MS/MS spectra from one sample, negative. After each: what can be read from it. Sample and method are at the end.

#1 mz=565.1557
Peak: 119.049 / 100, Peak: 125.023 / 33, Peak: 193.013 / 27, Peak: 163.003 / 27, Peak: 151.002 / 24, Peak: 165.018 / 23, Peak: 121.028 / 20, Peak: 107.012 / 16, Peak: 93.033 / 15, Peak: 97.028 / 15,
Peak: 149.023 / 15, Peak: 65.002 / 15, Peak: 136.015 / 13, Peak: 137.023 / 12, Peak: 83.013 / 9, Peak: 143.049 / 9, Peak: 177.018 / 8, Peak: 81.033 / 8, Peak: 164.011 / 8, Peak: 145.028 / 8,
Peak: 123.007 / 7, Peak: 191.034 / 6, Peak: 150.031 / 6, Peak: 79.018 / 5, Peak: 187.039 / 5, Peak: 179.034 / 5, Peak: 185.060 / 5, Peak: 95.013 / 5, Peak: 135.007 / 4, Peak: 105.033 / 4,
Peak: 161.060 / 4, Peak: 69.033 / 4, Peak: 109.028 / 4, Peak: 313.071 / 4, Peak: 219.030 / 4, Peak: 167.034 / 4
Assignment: Ion C26H29O14-, likely [M-H]- of C26H30O14; structure open.

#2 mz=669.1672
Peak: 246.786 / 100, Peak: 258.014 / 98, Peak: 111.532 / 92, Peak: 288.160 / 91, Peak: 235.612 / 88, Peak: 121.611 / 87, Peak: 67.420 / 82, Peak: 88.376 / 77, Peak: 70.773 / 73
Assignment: Ion formula C29H33O18-; adduct and structure open. This scan alone may not settle the call. Much of the strong signal is not assigned to this ion.

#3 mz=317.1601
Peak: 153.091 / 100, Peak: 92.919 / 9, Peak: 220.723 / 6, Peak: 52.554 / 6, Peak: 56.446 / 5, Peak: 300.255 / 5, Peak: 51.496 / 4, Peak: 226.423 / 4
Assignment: Tentative composition C15H25O7-. This ion alone may not settle the call.

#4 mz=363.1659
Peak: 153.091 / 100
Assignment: Ion C16H27O9-, likely [M+HCOO]- of C15H26O7; structure open.

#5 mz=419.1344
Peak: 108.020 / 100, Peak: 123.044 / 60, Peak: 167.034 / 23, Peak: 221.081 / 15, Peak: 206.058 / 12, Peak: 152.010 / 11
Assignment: Tentative composition C21H23O9-.

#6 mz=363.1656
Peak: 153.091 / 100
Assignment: Ion C16H27O9-, likely [M+HCOO]- of C15H26O7; structure open.

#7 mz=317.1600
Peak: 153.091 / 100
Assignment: Ion formula C15H25O7-; adduct and structure open. This ion alone may not settle the call.

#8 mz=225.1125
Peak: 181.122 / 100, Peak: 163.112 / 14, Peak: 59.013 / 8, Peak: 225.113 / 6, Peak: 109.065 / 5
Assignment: Ion C12H17O4-, likely [M-H]- of C12H18O4; structure open.

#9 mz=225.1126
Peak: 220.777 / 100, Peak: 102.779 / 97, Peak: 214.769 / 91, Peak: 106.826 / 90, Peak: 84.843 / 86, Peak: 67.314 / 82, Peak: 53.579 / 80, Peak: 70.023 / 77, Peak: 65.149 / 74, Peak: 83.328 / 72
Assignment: Ion formula C12H17O4-; adduct and structure open. This scan alone may not settle the call. Much of the strong signal is not assigned to this ion.

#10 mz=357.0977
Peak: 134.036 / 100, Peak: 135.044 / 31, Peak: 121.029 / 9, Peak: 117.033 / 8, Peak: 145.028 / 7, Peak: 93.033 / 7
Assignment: Ion C19H17O7-, likely [M-H]- of C19H18O7; structure open.

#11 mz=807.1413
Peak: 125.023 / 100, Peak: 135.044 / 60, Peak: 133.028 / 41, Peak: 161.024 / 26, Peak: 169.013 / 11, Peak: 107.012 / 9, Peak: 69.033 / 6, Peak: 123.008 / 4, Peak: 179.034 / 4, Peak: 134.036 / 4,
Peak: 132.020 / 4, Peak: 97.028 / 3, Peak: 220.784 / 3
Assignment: Tentative composition C38H31O20-.

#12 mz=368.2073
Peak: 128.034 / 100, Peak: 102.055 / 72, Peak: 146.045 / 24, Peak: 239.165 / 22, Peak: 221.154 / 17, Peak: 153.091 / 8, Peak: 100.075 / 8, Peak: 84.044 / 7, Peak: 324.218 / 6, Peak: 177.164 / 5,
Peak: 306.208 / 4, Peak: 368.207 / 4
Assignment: Ion formula C19H30NO6-; adduct and structure open.

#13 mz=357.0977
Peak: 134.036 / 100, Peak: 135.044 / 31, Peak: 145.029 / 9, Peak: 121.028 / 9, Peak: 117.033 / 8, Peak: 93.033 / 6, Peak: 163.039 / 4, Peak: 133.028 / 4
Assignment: Ion C19H17O7-, likely [M-H]- of C19H18O7; structure open.

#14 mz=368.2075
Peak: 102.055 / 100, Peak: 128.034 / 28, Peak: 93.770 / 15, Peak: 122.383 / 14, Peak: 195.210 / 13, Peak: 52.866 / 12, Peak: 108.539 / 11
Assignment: Ion formula C19H30NO6-; adduct and structure open. This scan alone may not settle the call.

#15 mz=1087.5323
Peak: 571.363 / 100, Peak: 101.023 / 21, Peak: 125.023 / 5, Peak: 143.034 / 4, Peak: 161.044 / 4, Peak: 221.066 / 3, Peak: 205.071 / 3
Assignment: Ion formula C53H83O23-; adduct and structure open. Much of the strong signal is not assigned to this ion.

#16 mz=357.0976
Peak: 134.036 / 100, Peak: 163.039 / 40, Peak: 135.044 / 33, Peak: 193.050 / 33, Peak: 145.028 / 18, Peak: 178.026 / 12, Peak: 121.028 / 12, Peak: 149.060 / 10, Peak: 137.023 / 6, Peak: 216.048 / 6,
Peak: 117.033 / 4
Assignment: Ion formula C19H17O7-; adduct and structure open.
